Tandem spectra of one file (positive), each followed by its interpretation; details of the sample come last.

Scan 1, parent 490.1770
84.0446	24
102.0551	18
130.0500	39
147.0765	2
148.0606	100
Reads as magnesium adduct ion (MgC17H30N4O11+). Confidence 0.56. Elutes at 0.7 min.

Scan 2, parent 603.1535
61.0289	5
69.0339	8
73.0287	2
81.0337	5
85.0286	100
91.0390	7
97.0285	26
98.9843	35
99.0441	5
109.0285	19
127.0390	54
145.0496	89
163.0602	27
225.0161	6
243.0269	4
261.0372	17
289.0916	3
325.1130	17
Tentative formulas, best first: C23H32NaO17+ (98% of fragment height); C18H36O20P+ (98% of fragment height). Elutes at 0.7 min.

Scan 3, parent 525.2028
57.0340	7	C3H5O+
61.0289	11	C2H5O2+
69.0339	86	C4H5O+
71.0495	4
73.0286	4	C3H5O2+
81.0337	5	C5H5O+
83.0493	15	C5H7O+
85.0286	100	C4H5O2+
87.0442	10	C4H7O2+
91.0391	10	C3H7O3+
97.0285	20	C5H5O2+
99.0441	23	C5H7O2+
103.0390	5	C4H7O3+
109.0285	8	C6H5O2+
111.0441	20	C6H7O2+
117.0548	2
127.0390	37	C6H7O3+
129.0547	38	C6H9O3+
145.0496	63	C6H9O4+
147.0652	55	C6H11O4+
163.0602	18	C6H11O5+
165.0759	46	C6H13O5+
183.0864	74	C6H15O6+
325.1133	4
Ion C18H37O17+, likely [M+H]+ of C18H36O17; structure open. Class: Fatty Acyls. Confidence 0.89. Elutes at 0.7 min.

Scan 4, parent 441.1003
57.0340	2
61.0289	6	C2H5O2+
69.0339	7	C4H5O+
73.0287	2
81.0337	2
85.0286	100	C4H5O2+
91.0390	11	C3H7O3+
97.0285	30	C5H5O2+
98.9842	85	H4O4P+
99.0441	5	C5H7O2+
109.0285	8	C6H5O2+
127.0390	46	C6H7O3+
145.0496	76	C6H9O4+
163.0602	26	C6H11O5+
225.0161	8	C6H10O7P+
261.0372	14	C6H14O9P+ (C6H12O6 lost)
325.1130	4
Ion C12H26O15P+, likely [M+H]+ of C12H25O15P; structure open. Confidence 0.86. Elutes at 0.7 min.

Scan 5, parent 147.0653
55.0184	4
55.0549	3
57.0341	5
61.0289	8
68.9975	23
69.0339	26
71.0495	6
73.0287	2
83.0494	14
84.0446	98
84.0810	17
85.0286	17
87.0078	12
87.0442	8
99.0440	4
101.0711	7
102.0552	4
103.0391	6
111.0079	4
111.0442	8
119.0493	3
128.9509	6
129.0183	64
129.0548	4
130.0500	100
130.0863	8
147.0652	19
Mass differences fit CH2O2 + H2O to 83.0494. Elutes at 0.8 min.

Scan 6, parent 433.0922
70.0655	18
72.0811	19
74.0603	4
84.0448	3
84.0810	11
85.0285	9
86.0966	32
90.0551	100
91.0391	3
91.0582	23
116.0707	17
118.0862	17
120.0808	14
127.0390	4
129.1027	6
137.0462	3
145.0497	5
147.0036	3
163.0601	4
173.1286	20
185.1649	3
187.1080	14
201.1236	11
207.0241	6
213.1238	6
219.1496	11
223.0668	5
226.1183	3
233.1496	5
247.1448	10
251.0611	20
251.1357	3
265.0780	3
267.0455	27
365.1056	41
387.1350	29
No annotation. Elutes at 0.6 min.

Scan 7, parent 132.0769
69.0703	2
86.0966	81
87.0554	3
90.0551	100	C3H8NO2+ (CH2N2 lost)
114.0663	2
132.0768	75	C4H10N3O2+ (precursor)
Likely Creatine, CN(CC(=O)O)C(=N)N (C4H9N3O2, [M+H]+). Class: Carboxylic acids and derivatives. Confidence 0.88. Elutes at 0.8 min.
Ranked candidates for C4H9N3O2 [M+H]+: 0.88 Creatine, CN(CC(=O)O)C(=N)N | 0.12 none of these

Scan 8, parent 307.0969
84.0446	34	C4H6NO+
88.0395	54	C3H6NO2+
130.0500	100	C5H8NO3+ (C6H11NO3S lost)
154.0499	6	C7H8NO3+ (C4H11NO3S lost)
178.0535	5	C6H12NO3S+ (C5H7NO3 lost)
199.0715	2
200.0553	4	C8H10NO5+ (C3H9NOS lost)
217.0822	49	C8H13N2O5+ (C3H6OS lost)
[M+H]+ of C11H18N2O6S; best candidate, uncertain: Glutamyl-S-(C3H5)-Cysteine sulfoxide, CC=C[S+]([O-])CC(NC(=O)CCC(N)C(=O)O)C(=O)O. Class: Carboxylic acids and derivatives. Confidence 0.60. Elutes at 0.9 min.
Ranked candidates for C11H18N2O6S [M+H]+: 0.60 Glutamyl-S-(C3H5)-Cysteine sulfoxide, CC=C[S+]([O-])CC(NC(=O)CCC(N)C(=O)O)C(=O)O | 0.40 none of these

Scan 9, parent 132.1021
69.0703	3
86.0966	100	C5H12N+ (CH2O2 lost)
90.0551	36	C3H8NO2+ (C3H6 lost)
132.1020	3	C6H14NO2+ (precursor)
[M+H]+ of C6H13NO2; a weak lead is Leucine, CC(C)CC(N)C(=O)O or something close to it. Class: Carboxylic acids and derivatives. Confidence 0.55. Elutes at 0.8 min.
Ranked candidates for C6H13NO2 [M+H]+: 0.55 Leucine, CC(C)CC(N)C(=O)O | 0.06 Isoleucine, CCC(C)C(N)C(=O)O | 0.39 none of these

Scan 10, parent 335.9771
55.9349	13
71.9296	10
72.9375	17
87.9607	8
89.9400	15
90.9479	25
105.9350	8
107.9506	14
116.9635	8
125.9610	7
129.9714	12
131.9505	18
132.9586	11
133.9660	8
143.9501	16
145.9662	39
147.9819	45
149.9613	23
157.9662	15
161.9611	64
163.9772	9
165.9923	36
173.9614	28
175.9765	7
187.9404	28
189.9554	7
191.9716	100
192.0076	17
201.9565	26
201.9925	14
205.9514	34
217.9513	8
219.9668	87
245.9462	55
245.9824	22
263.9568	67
Likely inorganic or metal-containing ion. Confidence 0.80. Elutes at 0.9 min.

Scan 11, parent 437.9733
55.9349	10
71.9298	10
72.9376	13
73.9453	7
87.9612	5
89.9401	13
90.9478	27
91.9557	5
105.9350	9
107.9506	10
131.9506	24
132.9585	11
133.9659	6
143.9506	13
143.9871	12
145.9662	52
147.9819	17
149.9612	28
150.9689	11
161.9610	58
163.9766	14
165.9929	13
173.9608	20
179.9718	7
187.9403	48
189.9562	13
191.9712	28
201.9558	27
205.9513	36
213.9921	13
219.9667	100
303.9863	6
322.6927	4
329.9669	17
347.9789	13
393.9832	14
Likely inorganic or metal-containing ion. Confidence 0.80. Elutes at 0.9 min.

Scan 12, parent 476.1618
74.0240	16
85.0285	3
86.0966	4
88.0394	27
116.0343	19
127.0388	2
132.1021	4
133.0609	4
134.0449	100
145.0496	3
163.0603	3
Unassigned. Elutes at 0.7 min.

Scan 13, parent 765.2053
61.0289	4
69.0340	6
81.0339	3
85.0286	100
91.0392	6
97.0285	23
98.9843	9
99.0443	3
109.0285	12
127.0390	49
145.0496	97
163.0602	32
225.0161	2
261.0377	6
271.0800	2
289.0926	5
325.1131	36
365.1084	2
No confident match or formula. Elutes at 0.8 min.

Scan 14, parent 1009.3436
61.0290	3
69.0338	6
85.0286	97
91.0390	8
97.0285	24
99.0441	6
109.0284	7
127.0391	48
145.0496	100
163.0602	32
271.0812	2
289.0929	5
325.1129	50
No annotation. Elutes at 0.7 min.

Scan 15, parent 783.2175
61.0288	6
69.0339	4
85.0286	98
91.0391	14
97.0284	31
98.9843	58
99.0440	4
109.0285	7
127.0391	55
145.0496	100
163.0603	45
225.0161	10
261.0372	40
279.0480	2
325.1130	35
Unknown. Elutes at 0.7 min.

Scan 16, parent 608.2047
85.0285	5	C4H5O2+
127.0392	2
152.0569	100	C5H6N5O+
164.0569	4	C6H6N5O+
176.0569	15	C7H6N5O+
194.0674	39	C7H8N5O2+
218.0677	4	C9H8N5O2+
230.0680	3
260.0772	4
278.0894	8	C11H12N5O4+
296.0992	22	C11H14N5O5+
314.1101	32	C11H16N5O6+
476.1612	12	C16H30NO15+ (C6H4N4 lost)
Ion C22H34N5O15+, likely [M+H]+ of C22H33N5O15; structure open. Confidence 0.82. Elutes at 0.9 min.

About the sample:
Mass spectrometer: Q Exactive
Study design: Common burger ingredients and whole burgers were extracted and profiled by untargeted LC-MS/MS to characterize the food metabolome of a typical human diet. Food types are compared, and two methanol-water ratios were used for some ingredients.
Extract: methanol-water 1:1
Material: Burger
Method: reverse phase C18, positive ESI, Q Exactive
Dataset: Burger ingredients common human diet
